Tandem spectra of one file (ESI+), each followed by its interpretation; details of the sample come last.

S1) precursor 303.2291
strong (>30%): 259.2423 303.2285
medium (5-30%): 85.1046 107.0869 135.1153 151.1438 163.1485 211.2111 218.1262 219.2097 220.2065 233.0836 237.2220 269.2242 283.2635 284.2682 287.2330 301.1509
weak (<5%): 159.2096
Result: Tentative composition C20H31O2+. This scan alone may not settle the call. RT 7.3 min.

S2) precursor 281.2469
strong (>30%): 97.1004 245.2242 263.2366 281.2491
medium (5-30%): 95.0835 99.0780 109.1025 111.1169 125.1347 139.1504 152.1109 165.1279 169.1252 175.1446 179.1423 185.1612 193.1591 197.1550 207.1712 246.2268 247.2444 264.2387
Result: Composition C18H33O2+; not identified further. This scan alone may not settle the call. Estimated probability 0.98. RT 7.4 min.
Peak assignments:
97.1004 C7H13+
111.1169 C8H15+
165.1279 C11H17O+
179.1423 C12H19O+
193.1591 C13H21O+ (loss of C5H12O)
245.2242 C18H29+ (loss of 2 H2O)
263.2366 C18H31O+ (loss of H2O)
281.2491 C18H33O2+ (precursor)

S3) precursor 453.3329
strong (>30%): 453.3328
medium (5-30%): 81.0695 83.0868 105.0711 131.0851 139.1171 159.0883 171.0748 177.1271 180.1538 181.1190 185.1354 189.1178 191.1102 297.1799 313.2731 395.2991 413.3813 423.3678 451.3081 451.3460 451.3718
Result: Tentative composition C30H45O3+. This scan alone may not settle the call. RT 7.3 min.

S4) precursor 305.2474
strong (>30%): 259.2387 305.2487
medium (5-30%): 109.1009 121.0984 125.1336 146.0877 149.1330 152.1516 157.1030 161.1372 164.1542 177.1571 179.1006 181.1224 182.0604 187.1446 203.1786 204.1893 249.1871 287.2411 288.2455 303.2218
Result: C20H33O2+; most likely C20H32O2 as [M+H]+. No structure assigned. RT 7.4 min.

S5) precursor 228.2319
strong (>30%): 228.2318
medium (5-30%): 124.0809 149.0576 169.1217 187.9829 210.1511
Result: Tentative composition C14H30NO+. This scan alone may not settle the call. RT 7.3 min.

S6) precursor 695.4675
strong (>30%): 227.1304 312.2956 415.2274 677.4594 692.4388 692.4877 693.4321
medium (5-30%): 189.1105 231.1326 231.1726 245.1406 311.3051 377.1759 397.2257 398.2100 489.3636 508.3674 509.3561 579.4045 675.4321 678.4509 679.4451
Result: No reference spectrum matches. No formula scored well. Neutral losses: H2O to 677.4594. RT 7.2 min.

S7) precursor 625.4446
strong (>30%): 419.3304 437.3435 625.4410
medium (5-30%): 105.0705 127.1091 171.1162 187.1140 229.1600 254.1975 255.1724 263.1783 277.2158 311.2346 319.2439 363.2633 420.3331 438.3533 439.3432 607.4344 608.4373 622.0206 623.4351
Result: Tentative composition C39H61O6+. Estimated probability 0.80. RT 7.2 min.
Ranked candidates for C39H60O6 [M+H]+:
CC=C(C)C(=O)OC1CC(C)(C)CC2C3=CCC4C5(C)CCC(OC(=O)CCC)C(C)(C)C5CCC4(C)C3(C)CCC12C(=O)O (0.18)
CCCC(=O)OC1CCC2(C)C(CCC3(C)C2CC=C2C4CC(C)(C)CC(OC(=O)C=C(C)C)C4(C(=O)O)CCC23C)C1(C)C (0.18)
CC(C)=CC(=O)OC1CC(C)(C)CC2C3=CCC4C5(C)CCC(OC(=O)C(C)C)C(C)(C)C5CCC4(C)C3(C)CCC12C(=O)O (0.18)
CC=C(C)C(=O)OC1CC(C)(C)CC2C3=CCC4C5(C)CCC(OC(=O)C(C)C)C(C)(C)C5CCC4(C)C3(C)CCC12C(=O)O (0.10)
not listed (0.36)
Peak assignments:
105.0705 C8H9+
171.1162 C13H15+
229.1600 C16H21O+
255.1724 C18H23O+
263.1783 C20H23+
277.2158 C18H29O2+
311.2346 C22H31O+
319.2439 C24H31+
419.3304 C30H43O+
437.3435 C30H45O2+
439.3432 C26H47O5+
607.4344 C39H59O5+ (loss of H2O)

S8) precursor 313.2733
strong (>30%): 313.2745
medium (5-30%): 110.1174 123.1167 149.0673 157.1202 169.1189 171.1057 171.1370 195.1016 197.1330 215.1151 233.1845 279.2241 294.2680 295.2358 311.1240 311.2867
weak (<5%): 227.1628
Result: Tentative composition C19H37O3+. This scan alone may not settle the call. Some main peaks are unassigned, so the spectrum may be mixed. RT 7.2 min.

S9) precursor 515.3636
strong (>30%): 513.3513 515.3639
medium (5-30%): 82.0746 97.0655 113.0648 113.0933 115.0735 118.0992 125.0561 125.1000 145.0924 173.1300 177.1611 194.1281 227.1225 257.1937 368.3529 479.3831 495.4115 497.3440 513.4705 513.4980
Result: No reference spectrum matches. No formula scored well. Low-mass fragments fit 97.0655 C6H9O+. RT 7.4 min.

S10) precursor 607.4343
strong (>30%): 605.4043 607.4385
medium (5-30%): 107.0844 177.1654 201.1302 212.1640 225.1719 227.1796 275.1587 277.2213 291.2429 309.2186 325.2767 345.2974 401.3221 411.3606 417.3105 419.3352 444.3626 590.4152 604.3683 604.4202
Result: Tentative composition C39H59O5+. Another ion of the same compound would help confirm this. Some main peaks are unassigned, so the spectrum may be mixed. RT 7.3 min.

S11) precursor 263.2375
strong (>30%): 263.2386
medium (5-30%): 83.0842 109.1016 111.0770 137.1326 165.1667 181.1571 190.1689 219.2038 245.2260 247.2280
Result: Tentative composition C18H31O+. Estimated probability 0.76. RT 7.3 min.
Peak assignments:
83.0842 C6H11+
109.1016 C8H13+
137.1326 C10H17+
181.1571 C12H21O+ (loss of C6H10)
245.2260 C18H29+ (loss of H2O)
263.2386 C18H31O+ (precursor)

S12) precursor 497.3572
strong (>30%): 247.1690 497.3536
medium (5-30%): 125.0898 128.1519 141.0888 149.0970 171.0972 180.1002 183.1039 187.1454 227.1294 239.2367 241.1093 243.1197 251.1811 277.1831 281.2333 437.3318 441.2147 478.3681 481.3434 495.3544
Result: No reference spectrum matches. No formula scored well. Low-mass fragments fit 149.0970 C10H13O+. RT 7.4 min.

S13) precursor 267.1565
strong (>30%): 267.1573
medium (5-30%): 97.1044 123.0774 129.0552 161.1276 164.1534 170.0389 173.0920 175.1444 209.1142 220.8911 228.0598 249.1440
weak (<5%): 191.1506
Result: Tentative composition C15H23O4+. This scan alone may not settle the call. RT 7.1 min.

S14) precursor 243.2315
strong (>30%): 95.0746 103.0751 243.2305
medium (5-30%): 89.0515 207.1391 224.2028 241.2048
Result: C15H31O2+; most likely C15H30O2 as [M+H]+. No structure assigned. RT 7.3 min.

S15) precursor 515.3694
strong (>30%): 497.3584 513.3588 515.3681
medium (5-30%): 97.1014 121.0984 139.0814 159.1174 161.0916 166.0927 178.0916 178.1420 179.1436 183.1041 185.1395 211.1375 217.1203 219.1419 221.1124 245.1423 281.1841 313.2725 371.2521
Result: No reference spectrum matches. No formula scored well. Neutral losses: H2O to 497.3584. Low-mass fragments fit 159.1174 C12H15+, 97.1014 C7H13+. RT 7.4 min.

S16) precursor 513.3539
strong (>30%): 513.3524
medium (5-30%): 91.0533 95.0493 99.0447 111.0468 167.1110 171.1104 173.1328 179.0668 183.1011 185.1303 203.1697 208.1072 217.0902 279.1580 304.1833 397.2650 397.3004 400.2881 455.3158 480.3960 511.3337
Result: Tentative composition C30H50NaO5+. This scan alone may not settle the call. RT 7.1 min.

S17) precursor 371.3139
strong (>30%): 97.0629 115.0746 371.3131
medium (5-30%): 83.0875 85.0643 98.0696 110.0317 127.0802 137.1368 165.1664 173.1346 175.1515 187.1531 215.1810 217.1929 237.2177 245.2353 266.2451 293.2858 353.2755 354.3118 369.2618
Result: Tentative composition C22H43O4+. Some main peaks are unassigned, so the spectrum may be mixed. RT 7.2 min.

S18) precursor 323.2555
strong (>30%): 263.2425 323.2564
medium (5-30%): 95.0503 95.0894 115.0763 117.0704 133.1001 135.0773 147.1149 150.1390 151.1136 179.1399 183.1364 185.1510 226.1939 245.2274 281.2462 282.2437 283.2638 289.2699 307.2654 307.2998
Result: Composition C20H35O3+; not identified further. This scan alone may not settle the call. RT 7.3 min.

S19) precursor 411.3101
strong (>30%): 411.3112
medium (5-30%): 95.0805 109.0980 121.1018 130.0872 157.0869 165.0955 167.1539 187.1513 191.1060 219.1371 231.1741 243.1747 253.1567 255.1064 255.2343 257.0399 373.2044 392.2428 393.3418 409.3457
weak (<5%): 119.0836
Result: Tentative composition C22H44NaO5+. Another ion of the same compound would help confirm this. RT 7.2 min.

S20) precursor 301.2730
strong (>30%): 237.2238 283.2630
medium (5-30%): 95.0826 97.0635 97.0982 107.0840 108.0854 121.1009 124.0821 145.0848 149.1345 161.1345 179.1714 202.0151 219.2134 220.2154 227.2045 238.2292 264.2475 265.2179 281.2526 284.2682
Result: Composition C18H37O3+; not identified further. This scan alone may not settle the call. Estimated probability 0.95. RT 7.3 min.
Ranked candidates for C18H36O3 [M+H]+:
2-hydroxyoctadecanoate, CCCCCCCCCCCCCCCCC(O)C(=O)O (0.21)
8-hydroxyoctadecanoic acid, CCCCCCCCCCC(O)CCCCCCC(=O)O (0.06)
7-hydroxyoctadecanoic acid, CCCCCCCCCCCC(O)CCCCCC(=O)O (0.06)
10(S)-Hydroxyoctadecanoic acid, CCCCCCCCC(O)CCCCCCCCC(=O)O (0.06)
ethyl 11-hydroxyhexadecanoate, CCCCCC(O)CCCCCCCCCC(=O)OCC (0.05)
not listed (0.56)
Peak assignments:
97.0635 C6H9O+
107.0840 C8H11+
121.1009 C9H13+
145.0848 C7H13O3+
283.2630 C18H35O2+ (loss of H2O)

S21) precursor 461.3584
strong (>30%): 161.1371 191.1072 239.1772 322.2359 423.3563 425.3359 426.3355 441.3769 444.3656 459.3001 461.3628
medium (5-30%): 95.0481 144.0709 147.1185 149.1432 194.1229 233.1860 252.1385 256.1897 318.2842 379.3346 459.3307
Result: Composition C29H49O4+; not identified further. This scan alone may not settle the call. Some main peaks are unassigned, so the spectrum may be mixed. RT 7.3 min.

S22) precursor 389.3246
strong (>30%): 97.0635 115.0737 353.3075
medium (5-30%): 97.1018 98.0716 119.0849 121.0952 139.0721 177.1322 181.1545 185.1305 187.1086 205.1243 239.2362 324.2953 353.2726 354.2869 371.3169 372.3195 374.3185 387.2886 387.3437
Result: Tentative composition C22H45O5+. Another ion of the same compound would help confirm this. RT 7.2 min.

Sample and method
MS platform: maXis
Sample: run type: blank
Data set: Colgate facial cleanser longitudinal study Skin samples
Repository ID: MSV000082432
